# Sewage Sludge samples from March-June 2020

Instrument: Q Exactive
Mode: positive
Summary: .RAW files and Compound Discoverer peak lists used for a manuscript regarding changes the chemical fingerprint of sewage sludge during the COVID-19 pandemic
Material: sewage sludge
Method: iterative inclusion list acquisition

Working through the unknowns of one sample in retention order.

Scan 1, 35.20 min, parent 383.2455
107.071  100 [C4H11O3+] | 89.060  41 [C4H9O2+] | 57.071  22 [C4H9+] | 71.086  16 [C5H11+] | 85.102  9 [C6H13+] |
311.098  5 | 53.003  4
[M+H]+ of C18H38O6S; a weak lead is 2-(2-tetradecoxyethoxy)ethyl hydrogen sulfate, CCCCCCCCCCCCCCOCCOCCOS(=O)(=O)O or something close to it. Likely class: Organic sulfuric acids and derivatives.
Ranked candidates for C18H38O6S [M+H]+: 2-(2-tetradecoxyethoxy)ethyl hydrogen sulfate, CCCCCCCCCCCCCCOCCOCCOS(=O)(=O)O, p=66% | not listed, p=34%

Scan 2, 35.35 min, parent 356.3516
356.352  100 [precursor] | 88.076  13 [C4H10NO+] | 106.087  11 [C4H12NO2+] | 338.343  10 [C22H44NO+ (H2O lost)] | 70.066  7 [C4H8N+] |
83.086  5 [C6H11+] | 69.071  5 [C5H9+] | 102.092  4 [C5H12NO+] | 55.055  4 [C4H7+] | 57.071  4 [C4H9+] |
97.101  3 [C7H13+] | 183.204  2 | 92.009  1 | 57.018  1
[M+H]+ of C22H45NO2; a weak lead is n-oleyldiethanolamine, CCCCCCCCC=CCCCCCCCCN(CCO)CCO or something close to it.
Ranked candidates for C22H45NO2 [M+H]+: n-oleyldiethanolamine, CCCCCCCCC=CCCCCCCCCN(CCO)CCO, p=42% | not listed, p=58%

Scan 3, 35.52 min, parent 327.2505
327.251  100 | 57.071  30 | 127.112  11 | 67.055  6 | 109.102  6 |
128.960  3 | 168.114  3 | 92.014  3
Fragments with one fitting formula: 127.112 C8H15O+, 109.102 C8H13+. No formula scored well. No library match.

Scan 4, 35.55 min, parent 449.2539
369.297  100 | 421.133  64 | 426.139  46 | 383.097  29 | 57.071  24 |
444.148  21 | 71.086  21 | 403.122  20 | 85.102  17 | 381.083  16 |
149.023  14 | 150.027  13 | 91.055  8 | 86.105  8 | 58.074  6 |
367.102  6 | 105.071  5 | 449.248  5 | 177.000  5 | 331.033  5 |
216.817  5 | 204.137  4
Fragments with one fitting formula: 149.023 C8H5O3+, 91.055 C7H7+, 85.102 C6H13+. No formula scored well. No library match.

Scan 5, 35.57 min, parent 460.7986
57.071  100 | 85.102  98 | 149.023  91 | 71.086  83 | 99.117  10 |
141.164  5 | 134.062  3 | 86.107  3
Fragments with one fitting formula: 99.117 C7H15+, 85.102 C6H13+. No formula scored well. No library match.

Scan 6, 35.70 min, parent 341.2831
341.285  100 [precursor] | 323.272  89 | 95.086  21 [C7H11+] | 213.164  20 [C16H21+ (C8H16O lost)] | 109.101  20 [C8H13+] |
85.066  18 [C5H9O+] | 107.086  18 [C8H11+] | 135.117  16 [C10H15+] | 159.117  16 [C12H15+ (C12H22O lost)] | 147.117  14 [C11H15+ (C13H22O lost)] |
81.071  14 [C6H9+] | 227.179  13 [C17H23+ (C7H14O lost)] | 121.101  13 [C9H13+] | 201.163  12 [C15H21+ (C9H16O lost)] | 187.148  12 [C14H19+ (C10H18O lost)] |
161.132  11 [C12H17+ (C12H20O lost)] | 119.086  11 [C9H11+] | 241.195  10 [C18H25+ (C6H12O lost)] | 133.101  10 [C10H13+] | 149.132  8 [C11H17+ (C13H20O lost)] |
173.132  8 [C13H17+ (C11H20O lost)] | 67.055  8 [C5H7+]
Ion formula C24H37O+; adduct and structure open. Likely class: Steroids and steroid derivatives.
Ranked candidates: CC(CCC=O)C1CCC2C3CCC4CC(O)CCC4(C)C3=CCC12C as [M+H-H2O]+, p=4% | CC(=O)CCCC1CCC2C3CC=C4CC(O)CCC4(C)C3CCC12C as [M+H-H2O]+, p=3% | Lithocholic acid, CC(CCC(=O)O)C1CCC2C3CCC4CC(O)CCC4(C)C3CCC12C as [M+H-2H2O]+, p=3% | not listed, p=90%

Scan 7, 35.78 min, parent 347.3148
89.060  100 | 151.096  43 [C6H15O4+ (C14H28 lost)] | 57.071  34 [C4H9+] | 71.086  31 [C5H11+] | 85.102  18 [C6H13+] |
133.086  17 | 347.314  15 [precursor] | 107.071  11 [C4H11O3+] | 123.869  5 | 234.961  5 |
240.938  4 | 87.876  4 | 161.884  4
[M+H]+ of C20H42O4; a weak lead is 2-[2-(2-tetradecoxyethoxy)ethoxy]ethanol, CCCCCCCCCCCCCCOCCOCCOCCO or something close to it. Likely class: Organooxygen compounds.
Ranked candidates for C20H42O4 [M+H]+: 2-[2-(2-tetradecoxyethoxy)ethoxy]ethanol, CCCCCCCCCCCCCCOCCOCCOCCO, p=41% | not listed, p=59%

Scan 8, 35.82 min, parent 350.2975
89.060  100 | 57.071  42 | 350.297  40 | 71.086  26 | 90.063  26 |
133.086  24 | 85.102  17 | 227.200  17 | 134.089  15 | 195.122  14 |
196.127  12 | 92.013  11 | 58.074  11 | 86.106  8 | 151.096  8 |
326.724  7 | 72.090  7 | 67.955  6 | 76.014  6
[M+H]+ of C19H40O5; a weak lead is 2-[2-[2-(2-undecoxyethoxy)ethoxy]ethoxy]ethanol, CCCCCCCCCCCOCCOCCOCCOCCO or something close to it. What was isolated is the M+1 isotope of that ion.
